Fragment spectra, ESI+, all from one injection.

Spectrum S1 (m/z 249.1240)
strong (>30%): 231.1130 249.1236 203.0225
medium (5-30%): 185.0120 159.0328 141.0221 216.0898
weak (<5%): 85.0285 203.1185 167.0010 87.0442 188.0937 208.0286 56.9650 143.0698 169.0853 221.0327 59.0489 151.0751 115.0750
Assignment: Tentative composition C13H17N2O3+. Confidence 0.68. RT = 2.8 min.
Peaks: 249.1236: C13H17N2O3+ precursor; 231.1130: C13H15N2O2+ (loss of H2O); 85.0285: C4H5O2+

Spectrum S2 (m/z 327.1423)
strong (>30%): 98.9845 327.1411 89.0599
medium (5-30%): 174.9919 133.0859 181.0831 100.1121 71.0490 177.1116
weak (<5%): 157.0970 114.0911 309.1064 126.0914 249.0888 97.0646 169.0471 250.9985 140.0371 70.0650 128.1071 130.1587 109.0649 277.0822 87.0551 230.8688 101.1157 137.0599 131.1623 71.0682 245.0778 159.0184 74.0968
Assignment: Tentative composition C14H24NaO7+. Confidence 0.65. RT = 2.9 min.
Peaks: 327.1411: C14H24NaO7+ precursor; 181.0831: C8H14NaO3+; 177.1116: C8H17O4+; 133.0859: C6H13O3+; 89.0599: C4H9O2+; 71.0490: C4H7O+

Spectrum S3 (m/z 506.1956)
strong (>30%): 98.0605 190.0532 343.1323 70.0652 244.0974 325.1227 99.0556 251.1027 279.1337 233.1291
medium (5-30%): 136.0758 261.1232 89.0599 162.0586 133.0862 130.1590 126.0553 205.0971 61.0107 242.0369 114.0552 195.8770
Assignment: Fragments with one fitting formula: 136.0758 C8H10NO+, 133.0862 C6H13O3+, 130.1590 C8H20N+, 126.0553 C6H8NO2+, 114.0552 C5H8NO2+, 99.0556 C4H7N2O+, 98.0605 C5H8NO+, 89.0599 C4H9O2+, 70.0652 C4H8N+. Possible markers: 136.0758 (tyrosine immonium), 89.0599 (polyethylene glycol unit), 70.0652 (proline immonium). Formula candidates: C24H32N3O7S+ (score 0.12, explains 100%). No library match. RT = 2.9 min

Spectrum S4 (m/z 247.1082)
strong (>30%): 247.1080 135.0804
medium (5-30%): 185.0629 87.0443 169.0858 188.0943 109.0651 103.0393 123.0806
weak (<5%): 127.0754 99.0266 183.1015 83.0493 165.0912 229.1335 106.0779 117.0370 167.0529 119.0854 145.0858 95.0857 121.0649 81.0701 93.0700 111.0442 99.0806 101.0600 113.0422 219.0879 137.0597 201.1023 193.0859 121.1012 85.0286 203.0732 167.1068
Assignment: Tentative composition C13H15N2O3+. Confidence 0.79. RT = 3.0 min.
Peaks: 247.1080: C13H15N2O3+ precursor; 188.0943: C11H12N2O+•; 169.0858: C9H13O3+ (loss of C4H2N2); 165.0912: C10H13O2+ (loss of C3H2N2O); 135.0804: C9H11O+; 127.0754: C7H11O2+; 123.0806: C8H11O+; 119.0854: C9H11+; 109.0651: C7H9O+; 103.0393: C4H7O3+; 95.0857: C7H11+; 87.0443: C4H7O2+; 83.0493: C5H7O+

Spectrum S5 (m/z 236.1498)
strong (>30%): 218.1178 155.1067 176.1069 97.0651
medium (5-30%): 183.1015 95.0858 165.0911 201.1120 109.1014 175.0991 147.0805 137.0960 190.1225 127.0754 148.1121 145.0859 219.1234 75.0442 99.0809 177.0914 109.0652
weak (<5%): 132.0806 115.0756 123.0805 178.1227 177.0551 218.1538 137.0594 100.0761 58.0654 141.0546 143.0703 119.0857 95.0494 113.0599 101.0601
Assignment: Likely formula C10H18O5 ([M+NH4]+, ion C10H22NO5+). Confidence 0.97. RT = 2.8 min.
Peaks: 201.1120: C10H17O4+ (loss of H2O + NH3); 183.1015: C10H15O3+ (loss of 2 H2O + NH3); 165.0911: C10H13O2+ (loss of H9NO3); 155.1067: C9H15O2+ (loss of CH7NO3); 147.0805: C10H11O+ (loss of H11NO4); 145.0859: C7H13O3+ (loss of C3H9NO2); 137.0960: C9H13O+ (loss of CH9NO4); 127.0754: C7H11O2+; 123.0805: C8H11O+; 115.0756: C6H11O2+; 109.1014: C8H13+; 109.0652: C7H9O+; 99.0809: C6H11O+; 97.0651: C6H9O+; 95.0858: C7H11+; 75.0442: C3H7O2+

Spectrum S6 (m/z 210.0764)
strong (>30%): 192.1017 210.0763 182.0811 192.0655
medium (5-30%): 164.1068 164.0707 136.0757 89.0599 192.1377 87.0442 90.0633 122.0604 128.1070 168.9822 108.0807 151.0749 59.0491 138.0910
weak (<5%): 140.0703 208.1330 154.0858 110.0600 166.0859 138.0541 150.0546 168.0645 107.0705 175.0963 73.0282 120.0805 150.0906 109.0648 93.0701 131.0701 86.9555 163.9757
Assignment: Composition C10H12NO4+; not identified further. RT = 2.8 min

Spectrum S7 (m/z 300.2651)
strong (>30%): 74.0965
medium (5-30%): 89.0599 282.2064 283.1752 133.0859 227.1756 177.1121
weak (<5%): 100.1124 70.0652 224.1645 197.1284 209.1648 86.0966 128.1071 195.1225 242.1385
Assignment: Fragments with one fitting formula: 89.0599 C4H9O2+, 74.0965 C4H12N+. Possible markers: 89.0599 (polyethylene glycol unit). Formula: undetermined. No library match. RT = 3.0 min

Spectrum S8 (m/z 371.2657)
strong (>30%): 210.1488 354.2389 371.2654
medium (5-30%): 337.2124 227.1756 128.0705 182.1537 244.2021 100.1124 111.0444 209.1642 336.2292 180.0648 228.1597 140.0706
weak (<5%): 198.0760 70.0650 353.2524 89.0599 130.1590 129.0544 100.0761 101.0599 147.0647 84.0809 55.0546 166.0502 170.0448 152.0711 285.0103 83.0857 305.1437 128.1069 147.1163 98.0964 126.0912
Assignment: Likely N'-[6-[(6-amino-6-oxohexanoyl)amino]hexyl]hexanediamide, NC(=O)CCCCC(=O)NCCCCCCNC(=O)CCCCC(N)=O (C18H34N4O4, [M+H]+). Confidence 0.75. RT = 3.0 min.
Peaks: 371.2654: C18H35N4O4+ precursor; 354.2389: C18H32N3O4+ (loss of NH3); 336.2292: C18H30N3O3+ (loss of H2O + NH3); 244.2021: C12H26N3O2+ from *NCCCCCCNC(=O)CCCCC(N)=O; 228.1597: C12H22NO3+; 227.1756: C12H23N2O2+ from *CCCCCCNC(=O)CCCCC(N)=O; 210.1488: C12H20NO2+; 209.1642: C12H21N2O+; 198.0760: C9H12NO4+; 182.1537: C11H20NO+; 180.0648: C9H10NO3+; 140.0706: C7H10NO2+; 128.0705: C6H10NO2+ from *C(=O)CCCCC(N)=O; 111.0444: C6H7O2+; 100.1124: C6H14N+; 70.0650: C4H8N+
Structure candidates for C18H34N4O4 [M+H]+, most likely first: N'-[6-[(6-amino-6-oxohexanoyl)amino]hexyl]hexanediamide, NC(=O)CCCCC(=O)NCCCCCCNC(=O)CCCCC(N)=O 0.75; other 0.25

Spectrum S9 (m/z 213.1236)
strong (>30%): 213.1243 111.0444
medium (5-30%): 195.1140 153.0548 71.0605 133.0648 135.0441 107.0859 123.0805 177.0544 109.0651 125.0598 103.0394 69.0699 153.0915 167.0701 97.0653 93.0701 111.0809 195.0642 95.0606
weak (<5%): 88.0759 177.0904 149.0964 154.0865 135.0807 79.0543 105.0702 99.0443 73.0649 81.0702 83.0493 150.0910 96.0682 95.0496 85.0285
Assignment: Tentative composition C10H17N2O3+. Confidence 0.65. RT = 2.7 min.
Peaks: 213.1243: C10H17N2O3+ precursor; 167.0701: C9H11O3+ (loss of CH6N2); 154.0865: C8H12NO2+ (loss of C2H5NO); 153.0915: C9H13O2+ (loss of CH4N2O); 153.0548: C8H9O3+ (loss of C2H8N2); 150.0910: C9H12NO+ (loss of CH5NO2); 135.0807: C9H11O+ (loss of CH6N2O2); 135.0441: C8H7O2+ (loss of C2H10N2O); 133.0648: C9H9O+ (loss of CH8N2O2); 125.0598: C7H9O2+ (loss of C3H8N2O); 123.0805: C8H11O+ (loss of C2H6N2O2); 111.0809: C7H11O+; 111.0444: C6H7O2+; 109.0651: C7H9O+; 107.0859: C8H11+; 105.0702: C8H9+; 103.0394: C4H7O3+; 99.0443: C5H7O2+; 97.0653: C6H9O+; 95.0606: C5H7N2+; 95.0496: C6H7O+; 93.0701: C7H9+; 88.0759: C4H10NO+; 85.0285: C4H5O2+; 83.0493: C5H7O+; 81.0702: C6H9+; 79.0543: C6H7+; 71.0605: C3H7N2+; 69.0699: C5H9+

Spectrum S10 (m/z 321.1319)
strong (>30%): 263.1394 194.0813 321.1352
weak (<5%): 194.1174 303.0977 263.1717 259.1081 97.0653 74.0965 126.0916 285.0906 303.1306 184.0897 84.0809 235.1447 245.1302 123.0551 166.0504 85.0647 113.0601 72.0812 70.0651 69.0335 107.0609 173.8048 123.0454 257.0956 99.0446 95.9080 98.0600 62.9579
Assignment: Composition C12H26KO7+; not identified further. Another ion of the same compound would help confirm this. Much of the strong signal is not assigned to this ion. RT = 2.9 min

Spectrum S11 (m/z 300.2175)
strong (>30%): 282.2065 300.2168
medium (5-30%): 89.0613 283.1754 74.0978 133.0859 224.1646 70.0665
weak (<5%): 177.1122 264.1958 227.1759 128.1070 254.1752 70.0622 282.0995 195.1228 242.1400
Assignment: Likely formula C16H29NO4 ([M+H]+, ion C16H30NO4+). Confidence 0.76. RT = 3.0 min.
Peaks: 300.2168: C16H30NO4+ precursor; 282.2065: C16H28NO3+ (loss of H2O); 224.1646: C13H22NO2+ (loss of C3H8O2)

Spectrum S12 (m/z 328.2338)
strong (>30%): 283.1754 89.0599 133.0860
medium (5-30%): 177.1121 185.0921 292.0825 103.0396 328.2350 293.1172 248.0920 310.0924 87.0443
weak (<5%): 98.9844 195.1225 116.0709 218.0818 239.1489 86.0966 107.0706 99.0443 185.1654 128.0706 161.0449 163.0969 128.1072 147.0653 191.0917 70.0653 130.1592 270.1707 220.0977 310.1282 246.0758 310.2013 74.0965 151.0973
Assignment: Tentatively CCOCCOCCOCCOCCOCCOCCO (C14H30O7, [M+NH4]+). Likely class: Organooxygen compounds. Confidence 0.59. RT = 2.9 min.
Peaks: 328.2350: C14H34NO7+ precursor; 283.1754: C12H27O7+ (loss of C2H7N); 195.1225: C8H19O5+; 177.1121: C8H17O4+; 133.0860: C6H13O3+; 103.0396: C4H7O3+; 89.0599: C4H9O2+; 87.0443: C4H7O2+
Structure candidates for C14H30O7 [M+NH4]+, most likely first: CCOCCOCCOCCOCCOCCOCCO 0.59; other 0.41

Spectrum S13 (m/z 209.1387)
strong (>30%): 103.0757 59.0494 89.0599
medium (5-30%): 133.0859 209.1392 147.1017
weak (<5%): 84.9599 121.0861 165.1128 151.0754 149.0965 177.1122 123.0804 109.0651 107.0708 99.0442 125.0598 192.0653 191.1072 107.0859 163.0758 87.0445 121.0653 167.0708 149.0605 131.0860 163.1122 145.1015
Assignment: Likely COCCOCCOCCOCCO (C9H20O5, [M+H]+). Confidence 0.82. RT = 2.9 min.
Peaks: 209.1392: C9H21O5+ precursor; 147.1017: C7H15O3+ from *CCOCCOCCOC; 133.0859: C6H13O3+ (loss of C3H8O2); 103.0757: C5H11O2+ from *CCOCCOC; 89.0599: C4H9O2+; 59.0494: C3H7O+
Structure candidates for C9H20O5 [M+H]+, most likely first: COCCOCCOCCOCCO 0.82; other 0.18

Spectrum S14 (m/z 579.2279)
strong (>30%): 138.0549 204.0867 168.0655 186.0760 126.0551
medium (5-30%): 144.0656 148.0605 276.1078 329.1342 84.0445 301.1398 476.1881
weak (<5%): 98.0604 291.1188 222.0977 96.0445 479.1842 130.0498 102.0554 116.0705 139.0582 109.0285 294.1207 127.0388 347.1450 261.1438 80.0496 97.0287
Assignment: Fragments with one fitting formula: 144.0656 C6H10NO3+, 126.0551 C6H8NO2+, 84.0445 C4H6NO+. Formula: undetermined. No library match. RT = 2.7 min

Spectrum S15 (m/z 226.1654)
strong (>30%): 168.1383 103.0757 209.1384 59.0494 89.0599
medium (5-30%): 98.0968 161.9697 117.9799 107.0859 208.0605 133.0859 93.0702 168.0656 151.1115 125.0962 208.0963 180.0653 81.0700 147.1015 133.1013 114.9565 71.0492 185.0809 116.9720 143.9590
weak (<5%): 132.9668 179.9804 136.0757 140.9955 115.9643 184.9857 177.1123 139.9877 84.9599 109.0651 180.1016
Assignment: Composition C9H24NO5+; not identified further. Confidence 1.00. RT = 2.9 min.
Peaks: 209.1384: C9H21O5+ (loss of NH3); 147.1015: C7H15O3+ (loss of C2H9NO2); 133.0859: C6H13O3+ (loss of C3H11NO2); 125.0962: C8H13O+; 107.0859: C8H11+; 103.0757: C5H11O2+; 93.0702: C7H9+; 89.0599: C4H9O2+; 81.0700: C6H9+; 71.0492: C4H7O+; 59.0494: C3H7O+

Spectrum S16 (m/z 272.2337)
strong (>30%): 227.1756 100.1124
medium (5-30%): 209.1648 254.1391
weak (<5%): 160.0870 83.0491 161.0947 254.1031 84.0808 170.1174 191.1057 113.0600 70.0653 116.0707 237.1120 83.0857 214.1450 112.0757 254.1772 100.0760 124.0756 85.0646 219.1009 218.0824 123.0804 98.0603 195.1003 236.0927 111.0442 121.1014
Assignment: Mass differences fit C2H7N to 227.1756. Fragments with one fitting formula: 100.1124 C6H14N+. Formula candidates: C14H30N3O2+ (score 0.34, explains 73%). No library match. RT = 3.0 min

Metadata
Species named by the depositors: Cyanobacteria
MS platform: Q Exactive
Study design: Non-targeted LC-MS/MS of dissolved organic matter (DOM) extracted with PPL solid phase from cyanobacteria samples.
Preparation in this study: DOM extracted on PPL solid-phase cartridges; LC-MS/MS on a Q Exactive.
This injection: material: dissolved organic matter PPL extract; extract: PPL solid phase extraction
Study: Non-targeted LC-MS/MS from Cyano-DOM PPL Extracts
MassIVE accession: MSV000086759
